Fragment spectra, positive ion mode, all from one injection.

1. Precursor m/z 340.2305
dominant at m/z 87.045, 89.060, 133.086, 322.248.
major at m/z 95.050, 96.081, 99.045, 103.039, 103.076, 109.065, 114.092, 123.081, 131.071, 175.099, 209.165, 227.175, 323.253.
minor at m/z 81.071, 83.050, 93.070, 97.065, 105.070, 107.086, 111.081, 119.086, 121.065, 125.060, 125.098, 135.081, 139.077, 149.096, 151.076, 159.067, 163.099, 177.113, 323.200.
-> Low-mass fragments fit 149.096 C10H13O+, 135.081 C9H11O+, 131.071 C6H11O3+, 125.060 C7H9O2+, 123.081 C8H11O+, 121.065 C8H9O+, 119.086 C9H11+, 114.092 C6H12NO+, 111.081 C7H11O+, 109.065 C7H9O+, 107.086 C8H11+, 105.070 C8H9+, 103.076 C5H11O2+, 103.039 C4H7O3+, 99.045 C5H7O2+, 97.065 C6H9O+, 96.081 C6H10N+, 95.050 C6H7O+, 93.070 C7H9+, 89.060 C4H9O2+, 87.045 C4H7O2+, 83.050 C5H7O+, 81.071 C6H9+. Possible markers: 89.060 (polyethylene glycol unit). Formula: undetermined. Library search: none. Elutes at 128 s.

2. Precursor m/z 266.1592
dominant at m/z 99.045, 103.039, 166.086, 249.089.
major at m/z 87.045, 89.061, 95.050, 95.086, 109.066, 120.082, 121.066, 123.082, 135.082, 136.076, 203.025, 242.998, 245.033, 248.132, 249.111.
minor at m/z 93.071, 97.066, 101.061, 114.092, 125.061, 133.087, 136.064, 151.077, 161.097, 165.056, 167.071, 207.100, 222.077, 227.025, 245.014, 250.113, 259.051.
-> Ion formula probably C11H24NO6+. Another ion of the same compound would help confirm this. Elutes at 65 s.

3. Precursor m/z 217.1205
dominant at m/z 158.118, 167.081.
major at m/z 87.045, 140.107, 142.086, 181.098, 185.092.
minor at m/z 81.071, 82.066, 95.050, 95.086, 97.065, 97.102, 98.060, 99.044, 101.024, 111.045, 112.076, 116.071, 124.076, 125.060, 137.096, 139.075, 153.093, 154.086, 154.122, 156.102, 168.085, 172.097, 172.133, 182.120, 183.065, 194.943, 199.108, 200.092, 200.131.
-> Low-mass fragments fit 137.096 C9H13O+, 124.076 C7H10NO+, 101.024 C4H5O3+, 99.044 C5H7O2+, 98.060 C5H8NO+, 97.065 C6H9O+, 95.086 C7H11+, 95.050 C6H7O+, 87.045 C4H7O2+, 82.066 C5H8N+, 81.071 C6H9+. Formula: undetermined. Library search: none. Elutes at 70 s.

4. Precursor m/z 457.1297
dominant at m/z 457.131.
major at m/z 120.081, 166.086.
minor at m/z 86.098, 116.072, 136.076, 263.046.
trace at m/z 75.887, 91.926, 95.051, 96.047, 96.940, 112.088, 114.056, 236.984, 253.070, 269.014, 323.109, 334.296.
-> Low-mass fragments fit 136.076 C8H10NO+, 120.081 C8H10N+. Possible markers: 136.076 (tyrosine immonium), 120.081 (phenylalanine immonium). Formula: undetermined. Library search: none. Elutes at 36 s.

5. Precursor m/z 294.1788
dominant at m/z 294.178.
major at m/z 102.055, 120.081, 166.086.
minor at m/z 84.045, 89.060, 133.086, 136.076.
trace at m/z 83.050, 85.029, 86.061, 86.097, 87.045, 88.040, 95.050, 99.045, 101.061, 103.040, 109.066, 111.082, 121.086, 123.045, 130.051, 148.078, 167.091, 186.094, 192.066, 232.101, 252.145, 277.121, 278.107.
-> Ion formula probably C13H25N3NaO3+. Another ion of the same compound would help confirm this. (p = 0.80). Elutes at 89 s.
Fragment ions: 294.178 C13H25N3NaO3+ (precursor) | 166.086 C9H12NO2+ loss of C4H13N2NaO | 136.076 C8H10NO+ loss of C5H15N2NaO2 | 123.045 C7H7O2+ loss of C6H18N3NaO | 120.081 C8H10N+ loss of C5H15N2NaO3 | 102.055 C4H8NO2+ loss of C9H17N2NaO | 88.040 C3H6NO2+ | 87.045 C4H7O2+ | 86.097 C5H12N+ | 85.029 C4H5O2+ | 84.045 C4H6NO+

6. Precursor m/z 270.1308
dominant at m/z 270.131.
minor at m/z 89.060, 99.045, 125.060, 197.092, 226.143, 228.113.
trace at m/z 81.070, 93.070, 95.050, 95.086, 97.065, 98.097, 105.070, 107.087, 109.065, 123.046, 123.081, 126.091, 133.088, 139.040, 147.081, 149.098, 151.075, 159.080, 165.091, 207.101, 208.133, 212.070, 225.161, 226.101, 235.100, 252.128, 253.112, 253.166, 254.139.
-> Ion formula probably C11H21NNaO5+. Another ion of the same compound would help confirm this. Elutes at 103 s.

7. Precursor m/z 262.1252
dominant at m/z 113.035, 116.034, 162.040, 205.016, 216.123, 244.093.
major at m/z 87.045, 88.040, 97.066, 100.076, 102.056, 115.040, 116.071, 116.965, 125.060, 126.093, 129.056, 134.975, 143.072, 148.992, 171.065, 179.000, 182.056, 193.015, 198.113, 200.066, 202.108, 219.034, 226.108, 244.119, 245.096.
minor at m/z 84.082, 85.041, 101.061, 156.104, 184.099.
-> Low-mass fragments fit 100.076 C5H10NO+. Formula: undetermined. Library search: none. Elutes at 39 s.

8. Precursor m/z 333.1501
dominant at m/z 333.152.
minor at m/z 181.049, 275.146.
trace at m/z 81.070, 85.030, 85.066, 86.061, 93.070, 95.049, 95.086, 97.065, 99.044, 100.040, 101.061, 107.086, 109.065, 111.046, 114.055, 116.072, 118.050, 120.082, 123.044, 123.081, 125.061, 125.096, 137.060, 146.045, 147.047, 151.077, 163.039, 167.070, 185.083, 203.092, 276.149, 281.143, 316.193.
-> Low-mass fragments fit 125.096 C8H13O+, 123.081 C8H11O+, 123.044 C7H7O2+, 118.050 C4H8NO3+, 114.055 C5H8NO2+, 109.065 C7H9O+, 107.086 C8H11+, 100.040 C4H6NO2+, 99.044 C5H7O2+, 97.065 C6H9O+, 95.086 C7H11+, 95.049 C6H7O+, 93.070 C7H9+, 86.061 C4H8NO+, 81.070 C6H9+. Formula: undetermined. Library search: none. Elutes at 124 s.

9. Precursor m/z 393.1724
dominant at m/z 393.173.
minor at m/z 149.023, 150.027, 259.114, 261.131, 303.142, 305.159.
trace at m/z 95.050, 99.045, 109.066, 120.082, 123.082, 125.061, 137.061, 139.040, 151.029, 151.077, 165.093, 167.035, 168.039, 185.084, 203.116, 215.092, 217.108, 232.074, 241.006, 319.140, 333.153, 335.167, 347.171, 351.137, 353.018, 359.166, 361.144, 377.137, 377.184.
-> Mass differences fit C5H8O4 to 261.131. Low-mass fragments fit 95.050 C6H7O+. Formula: undetermined. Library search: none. Elutes at 104 s.

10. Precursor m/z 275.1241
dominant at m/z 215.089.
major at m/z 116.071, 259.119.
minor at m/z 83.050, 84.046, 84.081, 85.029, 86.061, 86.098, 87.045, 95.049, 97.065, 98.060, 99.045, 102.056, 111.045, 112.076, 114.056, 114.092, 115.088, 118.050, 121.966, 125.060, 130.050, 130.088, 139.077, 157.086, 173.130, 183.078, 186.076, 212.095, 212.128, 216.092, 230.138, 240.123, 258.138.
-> Low-mass fragments fit 157.086 C8H13O3+, 130.050 C5H8NO3+, 125.060 C7H9O2+, 118.050 C4H8NO3+, 116.071 C5H10NO2+, 114.092 C6H12NO+, 114.056 C5H8NO2+, 111.045 C6H7O2+, 99.045 C5H7O2+, 98.060 C5H8NO+, 97.065 C6H9O+, 95.049 C6H7O+, 85.029 C4H5O2+, 84.081 C5H10N+. Formula: undetermined. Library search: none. Elutes at 35 s.

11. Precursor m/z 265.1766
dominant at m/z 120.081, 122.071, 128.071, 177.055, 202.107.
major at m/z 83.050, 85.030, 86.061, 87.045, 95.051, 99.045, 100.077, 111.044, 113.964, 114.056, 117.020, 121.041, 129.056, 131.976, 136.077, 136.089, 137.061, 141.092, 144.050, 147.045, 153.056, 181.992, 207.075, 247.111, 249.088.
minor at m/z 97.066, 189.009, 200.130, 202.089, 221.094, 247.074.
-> Low-mass fragments fit 122.071 C6H8N3+, 99.045 C5H7O2+. Formula: undetermined. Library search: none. Elutes at 32 s.

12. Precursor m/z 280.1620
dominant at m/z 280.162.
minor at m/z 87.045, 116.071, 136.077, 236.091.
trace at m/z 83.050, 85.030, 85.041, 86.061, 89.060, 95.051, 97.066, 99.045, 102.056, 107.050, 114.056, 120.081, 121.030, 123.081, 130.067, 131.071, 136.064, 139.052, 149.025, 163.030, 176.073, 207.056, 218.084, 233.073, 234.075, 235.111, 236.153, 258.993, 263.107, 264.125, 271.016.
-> Ion formula probably C12H23N3NaO3+. Another ion of the same compound would help confirm this. Elutes at 38 s.

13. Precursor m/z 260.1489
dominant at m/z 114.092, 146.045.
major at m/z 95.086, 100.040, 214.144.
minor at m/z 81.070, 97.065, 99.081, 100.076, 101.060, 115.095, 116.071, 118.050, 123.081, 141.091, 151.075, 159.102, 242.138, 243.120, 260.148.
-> C12H22NO5+; most likely C12H21NO5 as [M+H]+. No structure assigned. (p = 0.85). Elutes at 122 s.
Fragment ions: 260.148 C12H22NO5+ (precursor) | 242.138 C12H20NO4+ loss of H2O | 214.144 C11H20NO3+ loss of CH2O2 | 159.102 C8H15O3+ loss of C4H7NO2 | 151.075 C9H11O2+ loss of C3H11NO3 | 146.045 C5H8NO4+ loss of C7H14O | 141.091 C8H13O2+ loss of C4H9NO3 | 123.081 C8H11O+ loss of C4H11NO4 | 118.050 C4H8NO3+ loss of C8H14O2 | 116.071 C5H10NO2+ loss of C7H12O3 | 114.092 C6H12NO+ loss of C6H10O4 | 101.060 C5H9O2+ loss of C7H13NO3 | 100.076 C5H10NO+ loss of C7H12O4 | 100.040 C4H6NO2+ loss of C8H16O3 | 99.081 C6H11O+ loss of C6H11NO4 | 97.065 C6H9O+ loss of C6H13NO4 | 95.086 C7H11+ loss of C5H11NO5 | 81.070 C6H9+ loss of C6H13NO5

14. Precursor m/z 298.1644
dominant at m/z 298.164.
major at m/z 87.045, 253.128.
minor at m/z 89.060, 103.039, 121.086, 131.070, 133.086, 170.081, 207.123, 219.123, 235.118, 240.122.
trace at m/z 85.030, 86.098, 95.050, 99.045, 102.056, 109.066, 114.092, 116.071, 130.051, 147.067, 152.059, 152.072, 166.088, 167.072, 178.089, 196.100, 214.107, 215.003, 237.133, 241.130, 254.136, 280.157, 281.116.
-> Ion formula probably C15H24NO5+. (p = 0.59). Elutes at 41 s.
Fragment ions: 298.164 C15H24NO5+ (precursor) | 240.122 C12H18NO4+ loss of C3H6O | 219.123 C10H19O5+ loss of C5H5N | 214.107 C10H16NO4+ loss of C5H8O | 207.123 C9H19O5+ loss of C6H5N | 170.081 C8H12NO3+ loss of C7H12O2 | 131.070 C6H11O3+ loss of C9H13NO2 | 121.086 C5H13O3+ loss of C10H11NO2 | 116.071 C5H10NO2+ loss of C10H14O3 | 114.092 C6H12NO+ loss of C9H12O4 | 103.039 C4H7O3+ loss of C11H17NO2 | 95.050 C6H7O+ | 89.060 C4H9O2+ | 87.045 C4H7O2+

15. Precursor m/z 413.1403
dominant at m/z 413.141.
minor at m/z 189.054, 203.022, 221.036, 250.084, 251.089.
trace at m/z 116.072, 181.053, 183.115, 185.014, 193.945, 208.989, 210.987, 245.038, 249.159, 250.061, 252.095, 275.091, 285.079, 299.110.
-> The ion is C17H26NaO10+. A better scan would help confirm this. Elutes at 55 s.

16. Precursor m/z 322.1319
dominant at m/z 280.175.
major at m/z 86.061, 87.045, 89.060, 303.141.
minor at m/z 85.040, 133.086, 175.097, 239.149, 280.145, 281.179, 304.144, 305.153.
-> Low-mass fragments fit 89.060 C4H9O2+, 87.045 C4H7O2+, 86.061 C4H8NO+, 85.040 C3H5N2O+. Possible markers: 89.060 (polyethylene glycol unit). Formula: undetermined. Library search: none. Elutes at 95 s.

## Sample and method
Listed for the study as a whole: Homo sapiens, environmental samples
MS platform: Orbitrap (Q-Exactive)
Preparation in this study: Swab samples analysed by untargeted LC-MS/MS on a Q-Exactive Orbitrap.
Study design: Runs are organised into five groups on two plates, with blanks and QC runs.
Material: swab
Accession: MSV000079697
